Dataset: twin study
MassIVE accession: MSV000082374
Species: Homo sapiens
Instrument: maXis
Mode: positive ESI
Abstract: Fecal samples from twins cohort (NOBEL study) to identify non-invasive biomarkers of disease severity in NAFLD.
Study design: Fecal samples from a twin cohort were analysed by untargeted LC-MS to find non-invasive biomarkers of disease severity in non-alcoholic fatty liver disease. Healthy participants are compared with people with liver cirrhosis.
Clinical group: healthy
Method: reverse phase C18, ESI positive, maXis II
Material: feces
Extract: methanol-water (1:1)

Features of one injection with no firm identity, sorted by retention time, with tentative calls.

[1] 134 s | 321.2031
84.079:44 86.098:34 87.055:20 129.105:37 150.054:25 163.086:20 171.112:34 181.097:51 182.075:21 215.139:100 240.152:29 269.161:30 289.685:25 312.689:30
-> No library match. Formula: undetermined. Fragments with one fitting formula: 87.055 C3H7N2O+.

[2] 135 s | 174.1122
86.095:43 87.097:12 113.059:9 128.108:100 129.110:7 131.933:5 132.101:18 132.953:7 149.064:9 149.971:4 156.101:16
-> Composition C8H16NO3+; not identified further. A better scan would help confirm this.

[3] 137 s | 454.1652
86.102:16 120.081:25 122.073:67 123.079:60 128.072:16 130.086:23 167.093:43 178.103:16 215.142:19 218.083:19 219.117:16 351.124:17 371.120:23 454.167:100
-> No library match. Formula: undetermined. Fragments with one fitting formula: 130.086 C6H12NO2+, 120.081 C8H10N+. Commonly read as 120.081 (phenylalanine immonium), though other structures fit.

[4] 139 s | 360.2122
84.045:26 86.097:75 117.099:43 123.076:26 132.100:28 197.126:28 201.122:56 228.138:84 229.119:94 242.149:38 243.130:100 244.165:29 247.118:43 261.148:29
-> Ion C16H30N3O6+, likely [M+H]+ of C16H29N3O6; structure open. A better scan would help confirm this.
Ranked candidates for C16H29N3O6 [M+H]+: Asp-Leu-Ile, CCC(C)C(NC(=O)C(CC(C)C)NC(=O)C(N)CC(=O)O)C(=O)O: 0.05; Asp-Ile-Ile, CCC(C)C(NC(=O)C(NC(=O)C(N)CC(=O)O)C(C)CC)C(=O)O: 0.05; Asp-Leu-Leu, CC(C)CC(NC(=O)C(CC(C)C)NC(=O)C(N)CC(=O)O)C(=O)O: 0.03; something else: 0.87

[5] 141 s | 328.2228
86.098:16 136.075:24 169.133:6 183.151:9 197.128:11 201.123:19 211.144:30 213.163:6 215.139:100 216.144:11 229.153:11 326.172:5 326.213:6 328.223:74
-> [M+H]+ of C16H29N3O4; a weak lead is Leu-Val-Pro, CC(C)CC(N)C(=O)NC(C(=O)N1CCCC1C(=O)O)C(C)C or something close to it. A better scan would help confirm this.
Ranked candidates for C16H29N3O4 [M+H]+: Ile-Val-Pro, CCC(C)C(N)C(=O)NC(C(=O)N1CCCC1C(=O)O)C(C)C: 0.07; Leu-Val-Pro, CC(C)CC(N)C(=O)NC(C(=O)N1CCCC1C(=O)O)C(C)C: 0.06; something else: 0.87

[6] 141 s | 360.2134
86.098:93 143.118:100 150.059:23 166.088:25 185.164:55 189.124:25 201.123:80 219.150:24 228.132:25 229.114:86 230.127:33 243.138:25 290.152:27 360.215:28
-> Ion formula probably C16H30N3O6+. A better scan would help confirm this.

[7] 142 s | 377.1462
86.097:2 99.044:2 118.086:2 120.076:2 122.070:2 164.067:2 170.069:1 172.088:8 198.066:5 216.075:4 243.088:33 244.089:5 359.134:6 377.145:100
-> Fragment formulas: 359.134 C17H19N4O5+, 243.088 C12H11N4O2+. [M+H]+ of C17H20N4O6, probably Riboflavin, Cc1cc2nc3c(=O)[nH]c(=O)nc-3n(CC(O)C(O)C(O)CO)c2cc1C. Class: Pteridines and derivatives.
Ranked candidates for C17H20N4O6 [M+H]+: Riboflavin, Cc1cc2nc3c(=O)[nH]c(=O)nc-3n(CC(O)C(O)C(O)CO)c2cc1C: 0.89; something else: 0.11

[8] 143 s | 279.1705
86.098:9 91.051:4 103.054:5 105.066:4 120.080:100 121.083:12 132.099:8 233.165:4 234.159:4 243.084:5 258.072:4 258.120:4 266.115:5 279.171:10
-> Main product ions: 120.080 C8H10N+, 103.054 C8H7+. [M+H]+ of C15H22N2O3; a weak lead is Phenylalanylisoleucine, CCC(C)C(NC(=O)C(N)Cc1ccccc1)C(=O)O or something close to it. Class: Carboxylic acids and derivatives.
Ranked candidates for C15H22N2O3 [M+H]+: Phenylalanylisoleucine, CCC(C)C(NC(=O)C(N)Cc1ccccc1)C(=O)O: 0.08; H-Phe-Leu-OH, CC(C)CC(NC(=O)C(N)Cc1ccccc1)C(=O)O: 0.03; something else: 0.89

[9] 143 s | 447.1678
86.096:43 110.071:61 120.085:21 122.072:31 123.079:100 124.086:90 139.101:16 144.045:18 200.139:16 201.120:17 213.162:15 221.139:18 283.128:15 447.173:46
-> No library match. Formula: undetermined. Fragments with one fitting formula: 122.072 C6H8N3+.

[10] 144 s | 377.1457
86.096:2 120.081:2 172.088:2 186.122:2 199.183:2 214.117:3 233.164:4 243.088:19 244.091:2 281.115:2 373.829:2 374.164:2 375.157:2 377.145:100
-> Assigned ions: 243.088 C12H11N4O2+, 233.164 C14H21N2O+, 120.081 C8H10N+. [M+H]+ of C17H20N4O6; best candidate, uncertain: Riboflavin, Cc1cc2nc3c(=O)[nH]c(=O)nc-3n(CC(O)C(O)C(O)CO)c2cc1C. Class: Pteridines and derivatives.
Ranked candidates for C17H20N4O6 [M+H]+: Riboflavin, Cc1cc2nc3c(=O)[nH]c(=O)nc-3n(CC(O)C(O)C(O)CO)c2cc1C: 0.58; Cc1ccc2c(nc3c(=O)[nH]c(=O)nc-3n2CC(O)C(O)C(O)CO)c1C: 0.05; something else: 0.37

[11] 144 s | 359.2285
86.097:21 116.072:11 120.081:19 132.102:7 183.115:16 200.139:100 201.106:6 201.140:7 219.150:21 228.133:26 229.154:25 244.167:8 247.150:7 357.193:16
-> Fragments: 229.154 C11H21N2O3+, 219.150 C13H19N2O+, 200.139 C9H18N3O2+. Ion formula probably C16H31N4O5+.
Ranked candidates for C16H30N4O5 [M+H]+: Ile-Asn-Ile, CCC(C)C(N)C(=O)NC(CC(N)=O)C(=O)NC(C(=O)O)C(C)CC: 0.07; Asn-Ile-Ile, CCC(C)C(NC(=O)C(NC(=O)C(N)CC(N)=O)C(C)CC)C(=O)O: 0.06; Asn-Leu-Leu, CC(C)CC(NC(=O)C(CC(C)C)NC(=O)C(N)CC(N)=O)C(=O)O: 0.05; something else: 0.82

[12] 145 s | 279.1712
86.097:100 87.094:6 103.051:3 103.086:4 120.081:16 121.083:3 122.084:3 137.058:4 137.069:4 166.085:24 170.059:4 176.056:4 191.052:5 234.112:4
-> Ion C15H23N2O3+, likely [M+H]+ of C15H22N2O3; structure open. A better scan would help confirm this.
Ranked candidates for C15H22N2O3 [M+H]+: H-Leu-Phe-OH, CC(C)CC(N)C(=O)NC(Cc1ccccc1)C(=O)O: 0.17; H-Ile-Phe, CCC(C)C(N)C(=O)NC(Cc1ccccc1)C(=O)O: 0.08; something else: 0.75

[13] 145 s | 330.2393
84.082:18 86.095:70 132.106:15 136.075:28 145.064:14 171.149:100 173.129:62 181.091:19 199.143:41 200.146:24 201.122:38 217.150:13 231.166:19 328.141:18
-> Ion formula probably C16H32N3O4+. A better scan would help confirm this.

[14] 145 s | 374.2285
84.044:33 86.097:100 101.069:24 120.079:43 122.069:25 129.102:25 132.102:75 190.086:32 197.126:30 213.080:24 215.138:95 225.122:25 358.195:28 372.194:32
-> Fragments: 190.086 C11H12NO2+, 132.102 C6H14NO2+, 86.097 C5H12N+, 84.044 C4H6NO+. Ion formula probably C17H32N3O6+.

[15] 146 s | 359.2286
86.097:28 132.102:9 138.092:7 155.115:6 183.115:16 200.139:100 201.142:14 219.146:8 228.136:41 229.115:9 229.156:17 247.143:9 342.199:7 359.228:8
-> Peaks explained: 247.143 C14H19N2O2+, 219.146 C8H19N4O3+, 200.139 C9H18N3O2+, 138.092 C8H12NO+, 132.102 C6H14NO2+, 86.097 C5H12N+. [M+H]+ of C16H30N4O5; a weak lead is Asn-Leu-Ile, CCC(C)C(NC(=O)C(CC(C)C)NC(=O)C(N)CC(N)=O)C(=O)O or something close to it. Class: Polypeptides.

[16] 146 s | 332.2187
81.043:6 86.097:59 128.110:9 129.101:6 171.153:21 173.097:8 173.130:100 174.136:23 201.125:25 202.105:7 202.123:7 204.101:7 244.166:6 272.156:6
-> Composition C15H30N3O5+; not identified further. A better scan would help confirm this.

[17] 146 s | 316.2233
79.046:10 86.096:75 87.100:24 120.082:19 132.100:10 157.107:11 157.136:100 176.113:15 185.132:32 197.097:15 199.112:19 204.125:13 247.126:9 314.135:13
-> Ion formula probably C15H30N3O4+. A better scan would help confirm this.

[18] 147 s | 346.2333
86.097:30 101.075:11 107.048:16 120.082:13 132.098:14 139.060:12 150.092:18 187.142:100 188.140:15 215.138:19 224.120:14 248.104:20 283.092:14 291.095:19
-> Fragments: 188.140 C8H18N3O2+, 107.048 C7H7O+, 86.097 C5H12N+. Ion formula probably C16H32N3O5+.

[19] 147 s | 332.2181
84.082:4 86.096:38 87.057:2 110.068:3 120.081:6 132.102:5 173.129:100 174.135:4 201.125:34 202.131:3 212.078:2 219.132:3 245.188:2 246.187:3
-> Fragment formulas: 173.129 C8H17N2O2+, 86.096 C5H12N+. [M+H]+ of C15H29N3O5; a weak lead is Ser-Ile-Leu, CCC(C)C(NC(=O)C(N)CO)C(=O)NC(CC(C)C)C(=O)O or something close to it. Class: Carboxylic acids and derivatives.
Ranked candidates for C15H29N3O5 [M+H]+: Ser-Ile-Ile, CCC(C)C(NC(=O)C(NC(=O)C(N)CO)C(C)CC)C(=O)O: 0.16; Ser-Ile-Leu, CCC(C)C(NC(=O)C(N)CO)C(=O)NC(CC(C)C)C(=O)O: 0.10; Ser-Leu-Leu, CC(C)CC(NC(=O)C(CC(C)C)NC(=O)C(N)CO)C(=O)O: 0.04; Ser-Leu-Ile, CCC(C)C(NC(=O)C(CC(C)C)NC(=O)C(N)CO)C(=O)O: 0.04; something else: 0.66

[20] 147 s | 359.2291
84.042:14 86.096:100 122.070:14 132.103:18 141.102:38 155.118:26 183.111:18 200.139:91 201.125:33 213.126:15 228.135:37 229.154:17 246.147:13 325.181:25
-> [M+H]+ of C16H30N4O5; a weak lead is Asn-Leu-Ile, CCC(C)C(NC(=O)C(CC(C)C)NC(=O)C(N)CC(N)=O)C(=O)O or something close to it. Class: Polypeptides. A better scan would help confirm this.

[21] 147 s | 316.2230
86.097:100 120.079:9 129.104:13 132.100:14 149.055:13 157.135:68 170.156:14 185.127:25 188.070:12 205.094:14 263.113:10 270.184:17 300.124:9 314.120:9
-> Ion formula probably C15H30N3O4+. A better scan would help confirm this.

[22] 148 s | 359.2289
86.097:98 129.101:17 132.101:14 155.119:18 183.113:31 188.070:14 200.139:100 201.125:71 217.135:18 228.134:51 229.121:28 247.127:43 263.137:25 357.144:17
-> Fragment formulas: 228.134 C10H18N3O3+, 200.139 C9H18N3O2+, 86.097 C5H12N+. Ion formula probably C16H31N4O5+.
Ranked candidates for C16H30N4O5 [M+H]+: Leu-Asn-Ile, CCC(C)C(NC(=O)C(CC(N)=O)NC(=O)C(N)CC(C)C)C(=O)O: 0.15; Leu-Asn-Leu, CC(C)CC(N)C(=O)NC(CC(N)=O)C(=O)NC(CC(C)C)C(=O)O: 0.15; Ile-Asn-Ile, CCC(C)C(N)C(=O)NC(CC(N)=O)C(=O)NC(C(=O)O)C(C)CC: 0.13; Ile-Asn-Leu, CCC(C)C(N)C(=O)NC(CC(N)=O)C(=O)NC(CC(C)C)C(=O)O: 0.11; something else: 0.46

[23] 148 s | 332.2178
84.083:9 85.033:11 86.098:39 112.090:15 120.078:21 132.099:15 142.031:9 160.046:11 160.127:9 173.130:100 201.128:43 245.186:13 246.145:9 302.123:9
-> Peaks explained: 246.145 C10H20N3O4+, 245.186 C12H25N2O3+, 201.128 C14H17O+, 120.078 C3H10N3O2+. Ion formula probably C15H30N3O5+.

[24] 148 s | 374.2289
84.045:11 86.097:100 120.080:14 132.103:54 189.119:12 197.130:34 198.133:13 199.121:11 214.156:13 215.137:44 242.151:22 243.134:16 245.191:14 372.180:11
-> Fragments: 132.103 C6H14NO2+, 86.097 C5H12N+. Ion formula probably C17H32N3O6+.
Ranked candidates for C17H31N3O6 [M+H]+: Ile-Glu-Ile, CCC(C)C(N)C(=O)NC(CCC(=O)O)C(=O)NC(C(=O)O)C(C)CC: 0.08; Glu-Ile-Leu, CCC(C)C(NC(=O)C(N)CCC(=O)O)C(=O)NC(CC(C)C)C(=O)O: 0.06; Leu-Glu-Ile, CCC(C)C(NC(=O)C(CCC(=O)O)NC(=O)C(N)CC(C)C)C(=O)O: 0.05; Leu-Glu-Leu, CC(C)CC(N)C(=O)NC(CCC(=O)O)C(=O)NC(CC(C)C)C(=O)O: 0.04; something else: 0.77

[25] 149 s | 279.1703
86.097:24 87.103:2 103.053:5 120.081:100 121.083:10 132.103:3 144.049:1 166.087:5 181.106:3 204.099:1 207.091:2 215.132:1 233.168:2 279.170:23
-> [M+H]+ of C15H22N2O3; a weak lead is H-Leu-Phe-OH, CC(C)CC(N)C(=O)NC(Cc1ccccc1)C(=O)O or something close to it. Class: Carboxylic acids and derivatives. A better scan would help confirm this.
Ranked candidates for C15H22N2O3 [M+H]+: H-Leu-Phe-OH, CC(C)CC(N)C(=O)NC(Cc1ccccc1)C(=O)O: 0.20; H-Ile-Phe, CCC(C)C(N)C(=O)NC(Cc1ccccc1)C(=O)O: 0.05; something else: 0.75

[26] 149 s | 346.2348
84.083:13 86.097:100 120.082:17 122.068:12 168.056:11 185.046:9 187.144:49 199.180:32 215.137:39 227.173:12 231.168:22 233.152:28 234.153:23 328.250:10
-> Ion C16H32N3O5+, likely [M+H]+ of C16H31N3O5; structure open. Class: Polypeptides. A better scan would help confirm this.

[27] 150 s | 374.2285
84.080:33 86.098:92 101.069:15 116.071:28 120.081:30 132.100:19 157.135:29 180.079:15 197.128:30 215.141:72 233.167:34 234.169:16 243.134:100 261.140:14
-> Main product ions: 243.134 C11H19N2O4+, 84.080 C5H10N+. Ion formula probably C17H32N3O6+.

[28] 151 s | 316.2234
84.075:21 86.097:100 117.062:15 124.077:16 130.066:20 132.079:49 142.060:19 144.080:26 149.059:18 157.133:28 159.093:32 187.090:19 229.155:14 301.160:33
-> Ion formula probably C15H30N3O4+. A better scan would help confirm this.

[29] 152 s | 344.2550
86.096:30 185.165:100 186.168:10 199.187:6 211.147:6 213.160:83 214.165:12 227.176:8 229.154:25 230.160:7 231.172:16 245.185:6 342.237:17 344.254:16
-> Assigned ions: 229.154 C11H21N2O3+, 213.160 C11H21N2O2+, 185.165 C10H21N2O+, 86.096 C5H12N+. [M+H]+ of C17H33N3O4; a weak lead is Ile-Val-Leu, CCC(C)C(N)C(=O)NC(C(=O)NC(CC(C)C)C(=O)O)C(C)C or something close to it. Class: Polypeptides.
